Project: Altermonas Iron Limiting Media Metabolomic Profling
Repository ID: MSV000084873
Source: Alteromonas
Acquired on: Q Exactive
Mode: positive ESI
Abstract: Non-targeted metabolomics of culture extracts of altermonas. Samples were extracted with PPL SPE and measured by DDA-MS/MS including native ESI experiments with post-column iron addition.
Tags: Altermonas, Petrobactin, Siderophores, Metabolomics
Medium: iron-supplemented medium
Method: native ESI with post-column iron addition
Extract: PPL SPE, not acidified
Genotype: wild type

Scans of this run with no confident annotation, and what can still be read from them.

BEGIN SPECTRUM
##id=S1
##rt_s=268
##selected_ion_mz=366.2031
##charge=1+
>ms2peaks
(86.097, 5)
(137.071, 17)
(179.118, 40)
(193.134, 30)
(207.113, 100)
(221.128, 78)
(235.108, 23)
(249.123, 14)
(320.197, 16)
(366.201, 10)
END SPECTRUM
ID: Ion formula probably C18H28N3O5+.
Fragment ions: 366.201: C18H28N3O5+ precursor; 320.197: C17H26N3O3+ (loss of CH2O2); 249.123: C13H17N2O3+ (loss of C5H11NO2); 235.108: C12H15N2O3+ (loss of C6H13NO2); 221.128: C12H17N2O2+ (loss of C6H11NO3); 207.113: C11H15N2O2+ (loss of C7H13NO3); 193.134: C11H17N2O+ (loss of C7H11NO4); 179.118: C10H15N2O+ (loss of C8H13NO4); 137.071: C7H9N2O+; 86.097: C5H12N+

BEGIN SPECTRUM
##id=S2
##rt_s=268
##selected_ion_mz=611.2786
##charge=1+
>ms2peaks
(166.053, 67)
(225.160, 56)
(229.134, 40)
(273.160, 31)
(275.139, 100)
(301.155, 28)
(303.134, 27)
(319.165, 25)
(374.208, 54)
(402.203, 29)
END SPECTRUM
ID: Formula candidates: C33H43N2O7S+ (100% of fragment height).

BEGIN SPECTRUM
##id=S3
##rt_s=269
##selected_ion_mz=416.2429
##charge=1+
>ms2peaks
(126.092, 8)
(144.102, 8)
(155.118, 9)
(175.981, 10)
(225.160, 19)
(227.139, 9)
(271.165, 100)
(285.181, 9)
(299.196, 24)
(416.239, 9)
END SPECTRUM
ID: By mass alone: 155.118 C8H15N2O+, 144.102 C7H14NO2+, 126.092 C7H12NO+.

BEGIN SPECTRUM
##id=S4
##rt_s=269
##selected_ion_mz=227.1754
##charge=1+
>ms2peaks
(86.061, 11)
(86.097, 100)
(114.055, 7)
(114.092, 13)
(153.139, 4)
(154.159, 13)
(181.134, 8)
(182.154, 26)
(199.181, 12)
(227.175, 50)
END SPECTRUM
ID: Ion C12H23N2O2+, likely [M+H]+ of C12H22N2O2; structure open. Likely class: Carboxylic acids and derivatives.
Fragment ions: 227.175: C12H23N2O2+ precursor; 199.181: C11H23N2O+ (loss of CO); 182.154: C11H20NO+ (loss of CH3NO); 181.134: C10H17N2O+ (loss of C2H6O); 154.159: C10H20N+ (loss of C2H3NO2); 114.092: C6H12NO+ (loss of C6H11NO); 114.055: C5H8NO2+ (loss of C7H15N); 86.097: C5H12N+ (loss of C7H11NO2); 86.061: C4H8NO+ (loss of C8H15NO)
Candidates for C12H22N2O2 [M+H]+, with the chance of each: Cyclo(L-leucyl-leucyl), CC(C)CC1NC(=O)C(CC(C)C)NC1=O (42%); Cyclo-(Leu-Ile), CCC(C)C1N=C(O)C(CC(C)C)N=C1O (10%); cyclo(L-isoleucyl-isoleucyl), CCC(C)C1NC(=O)C(C(C)CC)NC1=O (6%); something else (42%)

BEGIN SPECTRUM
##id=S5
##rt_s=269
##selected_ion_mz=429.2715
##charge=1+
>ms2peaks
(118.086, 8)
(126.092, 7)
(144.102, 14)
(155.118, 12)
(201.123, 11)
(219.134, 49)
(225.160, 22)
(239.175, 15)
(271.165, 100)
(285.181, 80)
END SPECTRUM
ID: Ion formula probably C20H37N4O6+. This scan alone may not settle the call.
Fragment ions: 285.181: C14H25N2O4+ (loss of C6H12N2O2); 271.165: C13H23N2O4+ (loss of C7H14N2O2); 239.175: C13H23N2O2+ (loss of C7H14N2O4); 225.160: C12H21N2O2+; 219.134: C9H19N2O4+; 201.123: C9H17N2O3+; 155.118: C8H15N2O+; 144.102: C7H14NO2+; 126.092: C7H12NO+; 118.086: C5H12NO2+

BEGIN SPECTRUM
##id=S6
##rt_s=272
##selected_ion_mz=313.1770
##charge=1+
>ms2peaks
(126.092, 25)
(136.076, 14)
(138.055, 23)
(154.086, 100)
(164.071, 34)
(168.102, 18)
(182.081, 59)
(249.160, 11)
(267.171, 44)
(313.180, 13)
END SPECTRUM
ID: Ion C15H25N2O5+, likely [M+H]+ of C15H24N2O5; structure open.
Fragment ions: 313.180: C15H25N2O5+ precursor; 267.171: C14H23N2O3+ (loss of CH2O2); 249.160: C14H21N2O2+ (loss of CH2O2 + H2O); 182.081: C9H12NO3+ (loss of C6H13NO2); 168.102: C9H14NO2+ (loss of C6H11NO3); 164.071: C9H10NO2+ (loss of C6H15NO3); 154.086: C8H12NO2+ (loss of C7H13NO3); 138.055: C7H8NO2+ (loss of C8H17NO3); 136.076: C8H10NO+ (loss of C7H15NO4); 126.092: C7H12NO+ (loss of C8H13NO4)

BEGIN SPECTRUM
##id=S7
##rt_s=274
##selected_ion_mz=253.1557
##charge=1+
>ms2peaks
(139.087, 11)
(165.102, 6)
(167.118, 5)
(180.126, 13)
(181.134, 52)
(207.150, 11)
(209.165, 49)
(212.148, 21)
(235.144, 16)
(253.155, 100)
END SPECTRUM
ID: Ion formula probably C13H21N2O3+. This scan alone may not settle the call.
Fragment ions: 253.155: C13H21N2O3+ precursor; 235.144: C13H19N2O2+ (loss of H2O); 209.165: C12H21N2O+ (loss of CO2); 207.150: C12H19N2O+ (loss of CH2O2); 181.134: C10H17N2O+ (loss of C3H4O2); 180.126: C10H16N2O+•; 167.118: C9H15N2O+ (loss of C4H6O2); 165.102: C9H13N2O+ (loss of C4H8O2); 139.087: C7H11N2O+ (loss of C6H10O2)

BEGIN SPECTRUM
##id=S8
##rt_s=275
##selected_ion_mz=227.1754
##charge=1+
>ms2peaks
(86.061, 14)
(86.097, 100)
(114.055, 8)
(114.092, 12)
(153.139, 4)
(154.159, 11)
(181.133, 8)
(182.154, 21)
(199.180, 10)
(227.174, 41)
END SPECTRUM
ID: Ion C12H23N2O2+, likely [M+H]+ of C12H22N2O2; structure open. Likely class: Carboxylic acids and derivatives.
Fragment ions: 227.174: C12H23N2O2+ precursor; 199.180: C11H23N2O+ (loss of CO); 182.154: C11H20NO+ (loss of CH3NO); 181.133: C10H17N2O+ (loss of C2H6O); 154.159: C10H20N+ (loss of C2H3NO2); 153.139: C9H17N2+ (loss of C3H6O2); 114.092: C6H12NO+ (loss of C6H11NO); 114.055: C5H8NO2+ (loss of C7H15N); 86.097: C5H12N+ (loss of C7H11NO2); 86.061: C4H8NO+ (loss of C8H15NO)
Candidates for C12H22N2O2 [M+H]+, with the chance of each: Cyclo(L-leucyl-leucyl), CC(C)CC1NC(=O)C(CC(C)C)NC1=O (42%); Cyclo-(Leu-Ile), CCC(C)C1N=C(O)C(CC(C)C)N=C1O (10%); cyclo(L-isoleucyl-isoleucyl), CCC(C)C1NC(=O)C(C(C)CC)NC1=O (6%); something else (42%)

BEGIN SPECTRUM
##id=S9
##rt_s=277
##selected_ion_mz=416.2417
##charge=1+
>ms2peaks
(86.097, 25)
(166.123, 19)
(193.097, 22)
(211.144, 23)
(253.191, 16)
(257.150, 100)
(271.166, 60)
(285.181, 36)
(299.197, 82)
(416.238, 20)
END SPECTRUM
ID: By mass alone: 166.123 C10H16NO+, 86.097 C5H12N+. Commonly read as 86.097 (leucine or isoleucine immonium), though other structures fit.

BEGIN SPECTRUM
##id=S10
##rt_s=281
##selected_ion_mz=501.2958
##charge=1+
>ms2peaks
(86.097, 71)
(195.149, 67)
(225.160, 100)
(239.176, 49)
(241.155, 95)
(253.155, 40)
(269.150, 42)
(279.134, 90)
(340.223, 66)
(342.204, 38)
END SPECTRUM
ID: By mass alone: 86.097 C5H12N+. Commonly read as 86.097 (leucine or isoleucine immonium), though other structures fit.

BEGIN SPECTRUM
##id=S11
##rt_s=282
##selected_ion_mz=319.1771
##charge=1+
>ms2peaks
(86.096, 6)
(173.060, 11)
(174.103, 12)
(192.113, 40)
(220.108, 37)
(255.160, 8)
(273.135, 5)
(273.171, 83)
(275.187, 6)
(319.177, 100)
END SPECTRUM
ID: Ion C16H23N4O3+, likely [M+H]+ of C16H22N4O3; structure open.
Fragment ions: 319.177: C16H23N4O3+ precursor; 275.187: C15H23N4O+ (loss of CO2); 273.171: C15H21N4O+ (loss of CH2O2); 273.135: C14H17N4O2+ (loss of C2H6O); 255.160: C15H19N4+ (loss of CH2O2 + H2O); 220.108: C11H14N3O2+ (loss of C5H9NO); 192.113: C10H14N3O+ (loss of C6H9NO2); 174.103: C10H12N3+ (loss of C6H11NO3); 173.060: C11H9O2+ (loss of C5H14N4O); 86.096: C5H12N+

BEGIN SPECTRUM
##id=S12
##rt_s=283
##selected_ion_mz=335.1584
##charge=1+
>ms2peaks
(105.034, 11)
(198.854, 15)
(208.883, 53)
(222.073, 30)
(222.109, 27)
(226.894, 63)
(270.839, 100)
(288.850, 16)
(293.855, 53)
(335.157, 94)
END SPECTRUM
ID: The ion is C15H24N2NaO5+. This scan alone may not settle the call. Much of the strong signal is not assigned to this ion.

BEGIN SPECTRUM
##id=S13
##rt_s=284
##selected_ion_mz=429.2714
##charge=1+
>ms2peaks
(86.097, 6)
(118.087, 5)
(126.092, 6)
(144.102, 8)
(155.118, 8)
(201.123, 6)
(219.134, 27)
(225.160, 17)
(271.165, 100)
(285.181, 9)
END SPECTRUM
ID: Ion C20H37N4O6+, likely [M+H]+ of C20H36N4O6; structure open. This scan alone may not settle the call.
Fragment ions: 285.181: C14H25N2O4+ (loss of C6H12N2O2); 271.165: C13H23N2O4+ (loss of C7H14N2O2); 225.160: C12H21N2O2+; 219.134: C9H19N2O4+; 201.123: C9H17N2O3+; 155.118: C8H15N2O+; 144.102: C7H14NO2+; 126.092: C7H12NO+; 118.087: C5H12NO2+; 86.097: C5H12N+

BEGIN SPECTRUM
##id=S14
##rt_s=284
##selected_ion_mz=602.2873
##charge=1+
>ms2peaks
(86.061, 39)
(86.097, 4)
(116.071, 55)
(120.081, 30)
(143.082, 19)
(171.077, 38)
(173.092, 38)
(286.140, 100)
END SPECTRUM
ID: By mass alone: 173.092 C7H13N2O3+, 171.077 C7H11N2O3+, 143.082 C6H11N2O2+, 120.081 C8H10N+, 116.071 C5H10NO2+, 86.061 C4H8NO+. Commonly read as 120.081 (phenylalanine immonium), though other structures fit.

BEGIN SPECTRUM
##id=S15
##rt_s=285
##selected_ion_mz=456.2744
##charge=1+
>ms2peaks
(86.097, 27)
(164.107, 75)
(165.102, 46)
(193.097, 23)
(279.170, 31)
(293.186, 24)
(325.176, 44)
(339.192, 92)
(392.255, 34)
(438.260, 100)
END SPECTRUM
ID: By mass alone: 165.102 C9H13N2O+, 164.107 C10H14NO+, 86.097 C5H12N+. Commonly read as 86.097 (leucine or isoleucine immonium), though other structures fit.

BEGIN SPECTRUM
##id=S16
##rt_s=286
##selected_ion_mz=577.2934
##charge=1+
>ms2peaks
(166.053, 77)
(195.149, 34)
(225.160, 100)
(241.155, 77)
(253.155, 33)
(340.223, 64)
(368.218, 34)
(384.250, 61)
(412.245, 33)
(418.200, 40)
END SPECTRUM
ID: Unknown.

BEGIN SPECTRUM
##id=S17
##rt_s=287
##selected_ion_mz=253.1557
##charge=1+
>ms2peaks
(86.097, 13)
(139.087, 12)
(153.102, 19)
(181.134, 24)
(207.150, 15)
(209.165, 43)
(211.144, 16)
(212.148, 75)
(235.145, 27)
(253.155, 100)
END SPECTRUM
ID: Losses from the precursor: H2O to 235.145, C2H2O to 211.144, CO2 to 209.165, CH2O2 to 207.150. By mass alone: 153.102 C8H13N2O+, 139.087 C7H11N2O+, 86.097 C5H12N+. Commonly read as 86.097 (leucine or isoleucine immonium), though other structures fit.

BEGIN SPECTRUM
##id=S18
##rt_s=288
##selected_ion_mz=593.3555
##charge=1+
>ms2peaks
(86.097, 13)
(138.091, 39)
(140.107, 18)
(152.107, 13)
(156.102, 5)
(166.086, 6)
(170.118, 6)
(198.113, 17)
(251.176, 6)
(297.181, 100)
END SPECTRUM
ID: The ion at 297.181 would be the monomer if this is a proton-bound dimer. Formula candidates: C30H49N4O8+ (100% of fragment height). Top candidate: [M+H]+ of C30H48N4O8. Under C30H49N4O8+: peaks explained: 297.181 C15H25N2O4+, 251.176 C14H23N2O2+, 198.113 C10H16NO3+, 170.118 C9H16NO2+, 166.086 C9H12NO2+, 156.102 C8H14NO2+, 152.107 C9H14NO+, 140.107 C8H14NO+, 138.091 C8H12NO+, 86.097 C5H12N+.

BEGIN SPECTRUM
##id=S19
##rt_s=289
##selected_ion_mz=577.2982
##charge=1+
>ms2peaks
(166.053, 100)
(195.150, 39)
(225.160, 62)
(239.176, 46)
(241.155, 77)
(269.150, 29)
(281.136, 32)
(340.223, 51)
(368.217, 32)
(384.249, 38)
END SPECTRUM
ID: Unassigned.

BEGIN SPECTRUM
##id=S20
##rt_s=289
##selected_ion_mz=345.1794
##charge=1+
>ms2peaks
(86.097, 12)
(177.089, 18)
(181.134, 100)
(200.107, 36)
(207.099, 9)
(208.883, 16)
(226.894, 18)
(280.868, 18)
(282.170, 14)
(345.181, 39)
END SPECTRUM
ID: By mass alone: 86.097 C5H12N+.

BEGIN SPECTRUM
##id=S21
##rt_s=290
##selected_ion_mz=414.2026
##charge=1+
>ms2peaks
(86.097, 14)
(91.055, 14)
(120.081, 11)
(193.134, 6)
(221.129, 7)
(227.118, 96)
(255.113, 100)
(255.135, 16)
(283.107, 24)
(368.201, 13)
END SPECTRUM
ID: Ion C22H28N3O5+, likely [M+H]+ of C22H27N3O5; structure open. Likely class: Carboxylic acids and derivatives.
Fragment ions: 283.107: C16H15N2O3+ (loss of C6H13NO2); 255.135: C12H19N2O4+ (loss of C10H9NO); 255.113: C15H15N2O2+ (loss of C7H13NO3); 227.118: C14H15N2O+ (loss of C8H13NO4); 221.129: C12H17N2O2+ (loss of C10H11NO3); 193.134: C11H17N2O+; 120.081: C8H10N+; 91.055: C7H7+; 86.097: C5H12N+

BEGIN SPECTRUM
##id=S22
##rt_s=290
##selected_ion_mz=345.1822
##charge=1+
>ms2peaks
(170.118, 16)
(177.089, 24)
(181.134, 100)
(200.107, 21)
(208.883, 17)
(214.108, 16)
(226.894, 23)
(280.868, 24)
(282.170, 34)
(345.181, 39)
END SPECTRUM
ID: By mass alone: 170.118 C9H16NO2+.

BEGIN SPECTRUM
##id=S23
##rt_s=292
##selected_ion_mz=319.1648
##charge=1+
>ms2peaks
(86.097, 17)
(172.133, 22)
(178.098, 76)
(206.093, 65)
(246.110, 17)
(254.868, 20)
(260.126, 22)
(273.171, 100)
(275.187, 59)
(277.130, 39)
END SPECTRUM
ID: Ion formula probably C17H23N2O4+. This scan alone may not settle the call.

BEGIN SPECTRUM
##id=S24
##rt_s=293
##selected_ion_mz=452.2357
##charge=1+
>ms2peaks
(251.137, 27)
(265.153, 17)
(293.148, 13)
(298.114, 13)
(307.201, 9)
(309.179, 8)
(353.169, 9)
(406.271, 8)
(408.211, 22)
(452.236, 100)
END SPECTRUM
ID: No annotation.

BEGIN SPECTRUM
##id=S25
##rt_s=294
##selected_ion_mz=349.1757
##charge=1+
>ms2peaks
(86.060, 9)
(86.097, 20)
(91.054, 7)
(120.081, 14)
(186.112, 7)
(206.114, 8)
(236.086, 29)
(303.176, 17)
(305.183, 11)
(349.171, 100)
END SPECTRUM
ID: By mass alone: 120.081 C8H10N+, 91.054 C7H7+, 86.097 C5H12N+, 86.060 C4H8NO+. Commonly read as 120.081 (phenylalanine immonium), 91.054 (benzyl or tropylium), 86.097 (leucine or isoleucine immonium), though other structures fit.

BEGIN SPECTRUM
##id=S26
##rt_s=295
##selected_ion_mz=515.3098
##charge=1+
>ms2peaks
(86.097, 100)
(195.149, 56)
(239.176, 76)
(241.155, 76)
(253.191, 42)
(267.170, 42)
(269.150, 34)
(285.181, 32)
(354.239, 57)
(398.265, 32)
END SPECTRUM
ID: By mass alone: 86.097 C5H12N+. Commonly read as 86.097 (leucine or isoleucine immonium), though other structures fit.

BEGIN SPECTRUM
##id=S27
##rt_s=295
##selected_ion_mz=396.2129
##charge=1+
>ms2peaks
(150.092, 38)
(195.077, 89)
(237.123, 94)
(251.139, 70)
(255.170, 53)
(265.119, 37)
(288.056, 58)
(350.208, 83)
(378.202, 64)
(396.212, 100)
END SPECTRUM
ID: Ion C19H30N3O6+, likely [M+H]+ of C19H29N3O6; structure open. This scan alone may not settle the call.
Fragment ions: 396.212: C19H30N3O6+ precursor; 378.202: C19H28N3O5+ (loss of H2O); 350.208: C18H28N3O4+ (loss of CH2O2); 265.119: C13H17N2O4+ (loss of C6H13NO2); 255.170: C13H23N2O3+ (loss of C6H7NO3); 251.139: C13H19N2O3+ (loss of C6H11NO3); 237.123: C12H17N2O3+ (loss of C7H13NO3); 195.077: C9H11N2O3+; 150.092: C9H12NO+

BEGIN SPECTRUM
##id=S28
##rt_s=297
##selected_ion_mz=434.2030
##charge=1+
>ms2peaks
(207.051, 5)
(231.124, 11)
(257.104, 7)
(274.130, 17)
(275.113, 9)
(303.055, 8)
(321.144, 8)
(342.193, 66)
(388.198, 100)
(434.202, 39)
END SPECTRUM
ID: Losses from the precursor: CH2O2 to 388.198, C8H13NO5 to 231.124.

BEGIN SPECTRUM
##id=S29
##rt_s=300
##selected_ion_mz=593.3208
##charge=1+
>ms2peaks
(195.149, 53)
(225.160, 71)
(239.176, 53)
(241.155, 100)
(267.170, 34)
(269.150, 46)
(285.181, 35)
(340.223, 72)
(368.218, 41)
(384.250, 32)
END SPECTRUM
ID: Ion formula probably C29H45N4O9+. This scan alone may not settle the call.
Fragment ions: 384.250: C19H34N3O5+; 368.218: C18H30N3O5+; 340.223: C17H30N3O4+; 285.181: C14H25N2O4+; 269.150: C13H21N2O4+; 267.170: C14H23N2O3+; 241.155: C12H21N2O3+; 239.176: C13H23N2O2+; 225.160: C12H21N2O2+; 195.149: C11H19N2O+

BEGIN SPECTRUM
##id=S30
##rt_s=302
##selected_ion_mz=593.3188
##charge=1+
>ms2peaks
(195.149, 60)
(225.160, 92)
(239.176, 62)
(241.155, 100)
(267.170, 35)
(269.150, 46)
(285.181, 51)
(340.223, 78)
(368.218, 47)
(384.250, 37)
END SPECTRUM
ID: Ion formula probably C29H45N4O9+. This scan alone may not settle the call.
Fragment ions: 384.250: C19H34N3O5+; 368.218: C18H30N3O5+; 340.223: C17H30N3O4+; 285.181: C14H25N2O4+; 269.150: C13H21N2O4+; 267.170: C14H23N2O3+; 241.155: C12H21N2O3+; 239.176: C13H23N2O2+; 225.160: C12H21N2O2+; 195.149: C11H19N2O+
